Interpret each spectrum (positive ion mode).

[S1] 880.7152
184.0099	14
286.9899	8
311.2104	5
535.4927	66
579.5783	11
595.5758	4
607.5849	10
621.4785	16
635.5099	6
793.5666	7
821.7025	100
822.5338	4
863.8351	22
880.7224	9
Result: Tentative composition C52H99NO7P+. This scan alone may not settle the call. Eluted at 3870 s.

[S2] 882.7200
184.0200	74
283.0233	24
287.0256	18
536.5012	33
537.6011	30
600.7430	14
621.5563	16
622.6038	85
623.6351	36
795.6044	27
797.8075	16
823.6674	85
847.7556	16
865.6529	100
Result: Tentative composition C52H99NO7P+. The selected precursor is its M+2 isotope peak. Eluted at 3877 s.

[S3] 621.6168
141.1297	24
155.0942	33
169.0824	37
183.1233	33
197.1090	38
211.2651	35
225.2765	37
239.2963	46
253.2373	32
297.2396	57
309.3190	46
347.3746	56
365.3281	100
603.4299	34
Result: Tentative composition C41H81O3+. This scan alone may not settle the call. Much of the strong signal is not assigned to this ion. Eluted at 3878 s.

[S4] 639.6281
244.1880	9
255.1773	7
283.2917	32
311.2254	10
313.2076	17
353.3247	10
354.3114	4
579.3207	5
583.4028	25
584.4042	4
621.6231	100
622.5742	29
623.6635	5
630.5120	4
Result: Tentative composition C41H83O4+. This scan alone may not settle the call. Eluted at 3880 s.

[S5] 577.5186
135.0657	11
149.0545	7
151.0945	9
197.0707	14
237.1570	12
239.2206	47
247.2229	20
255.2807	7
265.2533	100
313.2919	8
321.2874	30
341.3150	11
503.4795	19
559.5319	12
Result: Peaks explained: 265.2533 C18H33O+, 135.0657 C5H11O4+. Tentative composition C37H69O4+. Eluted at 3883 s.

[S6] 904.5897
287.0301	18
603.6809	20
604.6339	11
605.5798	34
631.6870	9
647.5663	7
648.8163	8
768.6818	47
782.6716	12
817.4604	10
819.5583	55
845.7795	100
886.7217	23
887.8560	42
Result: Tentative composition C47H87NO13P+. Eluted at 3885 s.

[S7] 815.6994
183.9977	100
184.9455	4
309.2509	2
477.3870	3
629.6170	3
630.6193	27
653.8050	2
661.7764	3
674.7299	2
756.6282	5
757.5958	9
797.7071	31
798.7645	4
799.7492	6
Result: Assigned ions: 756.6282 C44H87NO6P+, 630.6193 C42H80NO2+. Tentative composition C47H96N2O6P+. Much of the strong signal is not assigned to this ion. Eluted at 3886 s.

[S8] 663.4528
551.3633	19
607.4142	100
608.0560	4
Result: The ion is C42H64O4P+. This scan alone may not settle the call. Much of the strong signal is not assigned to this ion. Eluted at 3887 s.

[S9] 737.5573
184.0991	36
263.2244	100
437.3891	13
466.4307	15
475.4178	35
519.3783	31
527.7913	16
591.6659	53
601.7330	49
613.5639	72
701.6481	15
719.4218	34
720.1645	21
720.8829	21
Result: Tentative composition C42H78N2O6P+. This scan alone may not settle the call. Eluted at 3891 s.

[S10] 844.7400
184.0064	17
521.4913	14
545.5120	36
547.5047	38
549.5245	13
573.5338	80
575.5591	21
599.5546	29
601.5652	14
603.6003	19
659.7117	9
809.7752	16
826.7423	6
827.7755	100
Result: Tentative composition C53H98NO6+. This scan alone may not settle the call. Eluted at 3896 s.

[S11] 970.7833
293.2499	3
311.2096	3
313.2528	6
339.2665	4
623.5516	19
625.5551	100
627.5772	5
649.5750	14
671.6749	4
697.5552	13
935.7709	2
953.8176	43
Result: Tentative composition C63H104NO6+. Eluted at 3909 s.

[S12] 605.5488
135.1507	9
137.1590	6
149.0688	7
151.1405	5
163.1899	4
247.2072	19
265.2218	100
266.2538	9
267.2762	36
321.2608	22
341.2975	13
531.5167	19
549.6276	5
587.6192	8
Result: The ion is C39H73O4+. This scan alone may not settle the call. Eluted at 3927 s.

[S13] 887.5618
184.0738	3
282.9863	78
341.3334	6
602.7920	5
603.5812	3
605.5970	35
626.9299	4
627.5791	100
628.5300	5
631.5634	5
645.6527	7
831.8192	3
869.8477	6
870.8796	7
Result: The ion is C45H85NaO13P+. This scan alone may not settle the call. Eluted at 3931 s.

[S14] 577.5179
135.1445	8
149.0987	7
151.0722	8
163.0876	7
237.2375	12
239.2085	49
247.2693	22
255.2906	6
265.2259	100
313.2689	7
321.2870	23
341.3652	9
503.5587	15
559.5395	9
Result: The ion is C37H69O4+. This scan alone may not settle the call. Much of the strong signal is not assigned to this ion. Eluted at 3944 s.

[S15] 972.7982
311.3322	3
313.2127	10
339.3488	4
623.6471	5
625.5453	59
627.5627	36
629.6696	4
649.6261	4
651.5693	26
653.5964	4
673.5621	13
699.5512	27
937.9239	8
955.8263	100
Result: Main product ions: 651.5693 C44H75O3+, 623.6471 C45H83+. Tentative composition C63H106NO6+. Eluted at 3945 s.

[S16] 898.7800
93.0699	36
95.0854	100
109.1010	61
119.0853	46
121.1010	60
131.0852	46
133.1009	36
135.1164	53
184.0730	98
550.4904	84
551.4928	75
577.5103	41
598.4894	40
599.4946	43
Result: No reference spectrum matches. Formula: undetermined. By mass alone: 121.1010 C9H13+, 109.1010 C8H13+, 95.0854 C7H11+. Eluted at 3947 s.

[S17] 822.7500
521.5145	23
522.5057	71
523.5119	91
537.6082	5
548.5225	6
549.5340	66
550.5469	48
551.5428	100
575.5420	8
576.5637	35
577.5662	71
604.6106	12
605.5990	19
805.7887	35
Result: Tentative composition C51H100NO6+. This scan alone may not settle the call. Eluted at 3950 s.

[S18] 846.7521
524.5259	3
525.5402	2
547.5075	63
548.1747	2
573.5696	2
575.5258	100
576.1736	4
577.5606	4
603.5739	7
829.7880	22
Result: Likely formula C53H96O6 ([M+NH4]+, ion C53H100NO6+). Likely class: Glycerolipids. This scan alone may not settle the call. (p = 0.92). Eluted at 3952 s.

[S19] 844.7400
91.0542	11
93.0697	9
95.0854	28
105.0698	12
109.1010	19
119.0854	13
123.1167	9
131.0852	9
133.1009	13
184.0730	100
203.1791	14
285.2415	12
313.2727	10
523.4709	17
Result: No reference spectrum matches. Formula: undetermined. By mass alone: 119.0854 C9H11+, 109.1010 C8H13+, 95.0854 C7H11+. Eluted at 3953 s.

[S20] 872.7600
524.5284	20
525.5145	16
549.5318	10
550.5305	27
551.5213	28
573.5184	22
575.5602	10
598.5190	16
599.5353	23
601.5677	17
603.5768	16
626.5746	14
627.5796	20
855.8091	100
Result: Tentative composition C55H100NO6+. The selected precursor is its M+2 isotope peak. Eluted at 3954 s.

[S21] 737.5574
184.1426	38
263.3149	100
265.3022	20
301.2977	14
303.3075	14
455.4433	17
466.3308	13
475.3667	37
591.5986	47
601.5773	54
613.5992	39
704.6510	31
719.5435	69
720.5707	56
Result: Tentative composition C42H78N2O6P+. This scan alone may not settle the call. Eluted at 3955 s.

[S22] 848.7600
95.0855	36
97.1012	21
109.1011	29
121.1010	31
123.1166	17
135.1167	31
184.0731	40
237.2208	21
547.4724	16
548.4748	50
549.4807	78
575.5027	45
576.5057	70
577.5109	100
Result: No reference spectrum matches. Formula: undetermined. By mass alone: 135.1167 C10H15+, 121.1010 C9H13+, 95.0855 C7H11+. Eluted at 3956 s.

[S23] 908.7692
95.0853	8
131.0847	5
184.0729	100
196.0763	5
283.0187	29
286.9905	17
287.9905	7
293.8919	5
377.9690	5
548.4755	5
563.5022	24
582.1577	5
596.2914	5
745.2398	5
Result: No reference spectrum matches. Formula: undetermined. By mass alone: 131.0847 C10H11+, 95.0853 C7H11+. Eluted at 3965 s.

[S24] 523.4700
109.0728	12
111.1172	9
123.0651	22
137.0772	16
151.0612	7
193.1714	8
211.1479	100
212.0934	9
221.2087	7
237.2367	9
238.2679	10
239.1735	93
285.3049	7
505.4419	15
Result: The ion is C33H63O4+. This scan alone may not settle the call. Eluted at 3976 s.

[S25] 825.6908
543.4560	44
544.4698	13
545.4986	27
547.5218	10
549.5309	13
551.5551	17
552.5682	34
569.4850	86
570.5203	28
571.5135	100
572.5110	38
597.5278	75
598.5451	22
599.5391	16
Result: The ion is C51H94NaO6+. This scan alone may not settle the call. Eluted at 3981 s.

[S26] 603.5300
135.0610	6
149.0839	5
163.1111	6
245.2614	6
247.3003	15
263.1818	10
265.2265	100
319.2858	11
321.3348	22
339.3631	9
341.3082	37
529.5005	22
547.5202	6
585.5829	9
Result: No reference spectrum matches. Candidate ion formulas, none certain: C34H71N2O6+ 0.11. Eluted at 3991 s.

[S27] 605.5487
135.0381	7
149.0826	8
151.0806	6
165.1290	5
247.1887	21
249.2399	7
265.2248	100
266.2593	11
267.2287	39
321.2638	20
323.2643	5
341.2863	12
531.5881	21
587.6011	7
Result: The ion is C39H73O4+. This scan alone may not settle the call. Much of the strong signal is not assigned to this ion. Eluted at 3998 s.

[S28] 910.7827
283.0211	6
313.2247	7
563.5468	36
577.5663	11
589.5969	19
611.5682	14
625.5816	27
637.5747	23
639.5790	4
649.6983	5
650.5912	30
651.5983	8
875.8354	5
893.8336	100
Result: Tentative composition C58H104NO6+. Eluted at 4001 s.

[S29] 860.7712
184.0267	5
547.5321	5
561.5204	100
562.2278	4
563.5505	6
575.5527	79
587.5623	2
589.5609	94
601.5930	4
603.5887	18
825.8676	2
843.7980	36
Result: Tentative composition C54H102NO6+. This scan alone may not settle the call. Eluted at 4004 s.

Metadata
Source: Homo sapiens
Instrument: LTQ Orbitrap Velos
Preparation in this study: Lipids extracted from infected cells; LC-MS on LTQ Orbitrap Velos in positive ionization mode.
Treatment: icSARS-CoV infection
Material: cells
Strain: 2B4
Method: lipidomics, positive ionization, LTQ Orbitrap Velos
Dose: MOI 5
Time: 72 h post-infection
Project: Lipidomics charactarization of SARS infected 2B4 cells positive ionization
